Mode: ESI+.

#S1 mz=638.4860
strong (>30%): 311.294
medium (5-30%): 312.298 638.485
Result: Tentatively CCCCCCCCCCCCCCCCCC(=O)OCCOCCOCCOCCOCCOCCOCCC(=O)O or a related isomer (C33H64O10, [M+NH4]+). Estimated probability 0.66. RT = 7.2 min.
Ranked candidates for C33H64O10 [M+NH4]+: CCCCCCCCCCCCCCCCCC(=O)OCCOCCOCCOCCOCCOCCOCCC(=O)O: 66%; CCCCCCCCCCCCCCCCCC(=O)OCCOCCOCCOCCOCCOCCOCC(=O)OC: 7%; CCCCCCCCCCCCCCCCCC(=O)OCCOCC(OCCO)C1OCC(OCCO)C1OCCCO: 3%; none of these: 24%

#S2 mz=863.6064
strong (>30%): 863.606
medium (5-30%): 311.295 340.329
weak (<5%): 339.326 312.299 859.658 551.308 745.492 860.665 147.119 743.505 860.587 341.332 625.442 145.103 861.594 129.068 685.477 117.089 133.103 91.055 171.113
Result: By mass alone: 91.055 C7H7+. RT = 7.3 min

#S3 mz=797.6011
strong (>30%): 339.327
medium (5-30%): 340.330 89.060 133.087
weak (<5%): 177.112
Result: Tentative composition C42H85O13+. Estimated probability 0.83. RT = 7.3 min

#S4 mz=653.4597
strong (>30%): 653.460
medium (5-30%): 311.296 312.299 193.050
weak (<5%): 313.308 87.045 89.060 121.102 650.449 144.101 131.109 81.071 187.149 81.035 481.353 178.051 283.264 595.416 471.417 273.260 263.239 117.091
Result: By mass alone: 121.102 C9H13+, 89.060 C4H9O2+, 87.045 C4H7O2+. RT = 7.3 min

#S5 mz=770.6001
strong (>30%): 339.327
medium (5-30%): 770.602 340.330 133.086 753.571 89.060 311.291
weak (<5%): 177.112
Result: Assigned ions: 753.571 C40H81O12+, 339.327 C22H43O2+, 177.112 C8H17O4+, 133.086 C6H13O3+, 89.060 C4H9O2+. Likely formula C40H80O12 ([M+NH4]+, ion C40H84NO12+). Estimated probability 0.82. RT = 7.4 min.
Ranked candidates for C40H80O12 [M+NH4]+: CCCCCCCCCCCCCCCCCCCC(=O)OCCOCCOCCOCCOCCOCCOCCOCCOCCOCCO (in silico): 14%; CCCCCCCCC=CCCCCCCCCOCCOCCOCCOCCOCCOCCOCCOCCOCCOCCOCCO (in silico): 3%; none of these: 83%

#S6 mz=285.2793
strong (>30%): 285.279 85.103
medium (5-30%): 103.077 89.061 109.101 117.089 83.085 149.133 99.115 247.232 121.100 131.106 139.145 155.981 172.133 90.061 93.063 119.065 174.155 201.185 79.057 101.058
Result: Tentative composition C18H37O2+. A better scan would help confirm this. RT = 7.4 min

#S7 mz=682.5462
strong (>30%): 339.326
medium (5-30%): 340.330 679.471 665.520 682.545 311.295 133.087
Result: Assigned ions: 665.520 C36H73O10+, 339.326 C22H43O2+. Likely formula C36H72O10 ([M+NH4]+, ion C36H76NO10+). Estimated probability 0.87. RT = 7.5 min.
Ranked candidates for C36H72O10 [M+NH4]+: CCCCCCCCCCCCCCCCCCCC(=O)OCCOCCOCCOCCOCCOCCOCCOCCO (in silico): 18%; CCCCCCCCC=CCCCCCCCCOCCOCCOCCOCCOCCOCCOCCOCCOCCO: 5%; none of these: 77%

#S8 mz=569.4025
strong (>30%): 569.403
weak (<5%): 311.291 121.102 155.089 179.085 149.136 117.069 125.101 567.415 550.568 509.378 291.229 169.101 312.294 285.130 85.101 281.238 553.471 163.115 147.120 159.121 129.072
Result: By mass alone: 121.102 C9H13+, 85.101 C6H13+. RT = 7.5 min

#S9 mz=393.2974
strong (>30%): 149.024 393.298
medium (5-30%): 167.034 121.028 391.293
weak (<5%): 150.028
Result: Tentative composition C24H41O4+. A better scan would help confirm this. Estimated probability 0.73. RT = 7.5 min

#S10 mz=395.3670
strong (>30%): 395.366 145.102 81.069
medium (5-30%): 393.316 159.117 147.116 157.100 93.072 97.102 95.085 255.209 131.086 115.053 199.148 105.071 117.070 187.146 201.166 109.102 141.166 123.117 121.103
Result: Tentative composition C29H47+. A better scan would help confirm this. Estimated probability 0.80. RT = 7.5 min

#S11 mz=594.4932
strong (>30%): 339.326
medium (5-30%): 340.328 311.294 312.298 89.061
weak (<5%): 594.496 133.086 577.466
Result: Fragments: 577.466 C32H65O8+, 311.294 C20H39O2+. Likely formula C32H64O8 ([M+NH4]+, ion C32H68NO8+). Some main peaks are unassigned, so the spectrum may be mixed. RT = 7.6 min

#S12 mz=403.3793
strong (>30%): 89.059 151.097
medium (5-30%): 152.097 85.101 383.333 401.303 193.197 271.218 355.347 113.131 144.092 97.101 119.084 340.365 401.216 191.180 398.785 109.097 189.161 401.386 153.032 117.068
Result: Likely formula C24H50O4 ([M+H]+, ion C24H51O4+). Likely class: Organooxygen compounds. Estimated probability 0.84. RT = 7.6 min.
Ranked candidates for C24H50O4 [M+H]+: 2-[2-(2-octadecoxyethoxy)ethoxy]ethanol, CCCCCCCCCCCCCCCCCCOCCOCCOCCO: 38%; none of these: 62%

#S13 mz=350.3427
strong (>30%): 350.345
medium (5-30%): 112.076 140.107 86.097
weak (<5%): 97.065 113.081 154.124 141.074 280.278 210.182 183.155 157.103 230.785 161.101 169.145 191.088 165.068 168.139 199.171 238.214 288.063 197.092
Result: Fragments: 140.107 C8H14NO+, 112.076 C6H10NO+, 86.097 C5H12N+. Likely formula C23H43NO ([M+H]+, ion C23H44NO+). Estimated probability 0.71. RT = 7.6 min

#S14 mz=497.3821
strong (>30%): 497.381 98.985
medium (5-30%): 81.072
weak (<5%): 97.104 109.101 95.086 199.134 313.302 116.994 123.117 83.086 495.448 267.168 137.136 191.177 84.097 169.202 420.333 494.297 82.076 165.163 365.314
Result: By mass alone: 109.101 C8H13+, 95.086 C7H11+, 83.086 C6H11+. RT = 7.6 min

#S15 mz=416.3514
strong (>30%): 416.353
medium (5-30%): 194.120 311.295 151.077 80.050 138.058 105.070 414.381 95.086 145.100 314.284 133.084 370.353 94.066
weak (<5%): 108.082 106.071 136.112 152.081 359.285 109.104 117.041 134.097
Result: Tentative composition C27H46NO2+. A better scan would help confirm this. RT = 7.6 min

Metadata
Sample origin: Homo sapiens
Mass spectrometer: maXis
Preparation in this study: Fecal extracts analysed by untargeted LC-MS/MS on a Bruker maXis qTOF mass spectrometer.
Study design: Fecal samples from American Gut participants were profiled by untargeted LC-MS/MS to demonstrate feature-based molecular networking. Participants are grouped by how many types of plants they eat per week, and other lifestyle factors are recorded.
Method: maXis qTOF LC-MS/MS
Material: feces
Plant types per week: fewer than 5
Project: Feature-Based Molecular Networking Workshop - American Gut subset with metadata for plant consumption
